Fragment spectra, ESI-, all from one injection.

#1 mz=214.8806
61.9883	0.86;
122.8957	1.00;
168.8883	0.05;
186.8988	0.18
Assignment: Likely inorganic or metal-containing ion. Observed at 23.2 min. Energy setting: 53.

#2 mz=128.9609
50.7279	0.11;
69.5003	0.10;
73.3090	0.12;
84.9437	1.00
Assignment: Likely inorganic or metal-containing ion. This scan alone may not settle the call. The spectrum may be mixed. Observed at 23.0 min. Energy setting: 53.

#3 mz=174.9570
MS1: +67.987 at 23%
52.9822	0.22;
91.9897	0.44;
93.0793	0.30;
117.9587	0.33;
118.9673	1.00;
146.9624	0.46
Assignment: Likely inorganic or metal-containing ion. Observed at 23.3 min. Energy setting: 53.

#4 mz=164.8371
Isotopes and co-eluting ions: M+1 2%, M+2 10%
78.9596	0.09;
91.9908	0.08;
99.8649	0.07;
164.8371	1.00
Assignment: Likely inorganic or metal-containing ion. This scan alone may not settle the call. Observed at 22.9 min. Energy setting: 53.

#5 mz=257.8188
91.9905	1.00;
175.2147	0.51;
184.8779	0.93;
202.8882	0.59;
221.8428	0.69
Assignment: Likely inorganic or metal-containing ion. Observed at 23.2 min. Energy setting: 53.

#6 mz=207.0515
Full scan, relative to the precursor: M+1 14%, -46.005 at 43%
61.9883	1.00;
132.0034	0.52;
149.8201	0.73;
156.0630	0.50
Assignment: Ion formula probably C7H11O7-. This scan alone may not settle the call. Some main peaks are unassigned, so the spectrum may be mixed. Observed at 23.0 min. Energy setting: 53.

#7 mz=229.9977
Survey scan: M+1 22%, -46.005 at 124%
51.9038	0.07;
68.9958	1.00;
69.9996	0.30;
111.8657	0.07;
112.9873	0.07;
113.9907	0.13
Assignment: Ion formula probably C4H3F6O4-. What was isolated is the M+1 isotope of that ion. Observed at 22.9 min. Energy setting: 53.

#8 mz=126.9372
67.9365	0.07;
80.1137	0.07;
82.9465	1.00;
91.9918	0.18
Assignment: Likely inorganic or metal-containing ion. Observed at 23.0 min. Energy setting: 53.

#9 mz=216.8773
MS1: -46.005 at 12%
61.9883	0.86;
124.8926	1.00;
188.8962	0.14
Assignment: Likely inorganic or metal-containing ion. Observed at 23.1 min. Energy setting: 53.

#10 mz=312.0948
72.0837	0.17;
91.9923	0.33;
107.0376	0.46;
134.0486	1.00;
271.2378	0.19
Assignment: Tentatively Adenosine, Nc1ncnc2c1ncn2C1OC(CO)C(O)C1O (C10H13N5O4, [M+HCOO]-). Observed at 23.0 min. Energy setting: 53.
Peak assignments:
- 107.0376 = C6H5NO-•
- 134.0486 = C7H6N2O-•
Structure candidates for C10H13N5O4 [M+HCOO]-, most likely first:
- Adenosine, Nc1ncnc2c1ncn2C1OC(CO)C(O)C1O, p=0.67
- not listed, p=0.33

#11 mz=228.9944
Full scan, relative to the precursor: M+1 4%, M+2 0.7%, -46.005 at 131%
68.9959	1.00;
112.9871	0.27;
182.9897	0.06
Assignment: Ion formula probably C4H3F6O4-. Observed at 23.3 min. Energy setting: 53.
Peak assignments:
- 68.9959 = CF3-
- 182.9897 = C3HF6O2-

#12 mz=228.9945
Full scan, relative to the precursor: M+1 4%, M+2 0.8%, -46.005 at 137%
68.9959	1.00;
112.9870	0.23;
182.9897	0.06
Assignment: Ion formula probably C4H3F6O4-. Observed at 22.9 min. Energy setting: 53.
Peak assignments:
- 68.9959 = CF3-
- 182.9897 = C3HF6O2-

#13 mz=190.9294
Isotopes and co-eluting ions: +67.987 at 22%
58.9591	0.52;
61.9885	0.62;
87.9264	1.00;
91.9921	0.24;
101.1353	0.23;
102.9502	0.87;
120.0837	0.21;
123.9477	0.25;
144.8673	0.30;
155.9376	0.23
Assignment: Likely inorganic or metal-containing ion. Observed at 23.3 min. Energy setting: 53.

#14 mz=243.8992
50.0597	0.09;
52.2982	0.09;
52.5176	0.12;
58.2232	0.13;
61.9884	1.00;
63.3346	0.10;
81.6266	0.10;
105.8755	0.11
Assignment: Likely inorganic or metal-containing ion. This scan alone may not settle the call. Observed at 23.1 min. Energy setting: 53.

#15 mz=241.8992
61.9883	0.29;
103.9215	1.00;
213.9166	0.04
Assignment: Likely inorganic or metal-containing ion. Observed at 23.0 min. Energy setting: 53.

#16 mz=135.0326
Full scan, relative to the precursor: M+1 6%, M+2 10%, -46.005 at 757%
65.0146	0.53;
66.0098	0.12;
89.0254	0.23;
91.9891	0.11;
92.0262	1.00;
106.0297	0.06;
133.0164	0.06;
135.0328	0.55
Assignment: Precursor loses HNCO to 92.0262. Low-mass fragments fit 106.0297 C6H4NO-. No confident formula. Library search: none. Observed at 23.3 min. Energy setting: 53.

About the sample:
Species: Mus musculus
Acquired on: Thermo Q Exactive Orbitrap
Sample metadata: time: 4 h after injection; material: duodenum intestinal content; treatment: intracerebroventricular leptin; dose: 3 µg per mouse; treatment group: Leptin; sample source: Intestinal content
Study: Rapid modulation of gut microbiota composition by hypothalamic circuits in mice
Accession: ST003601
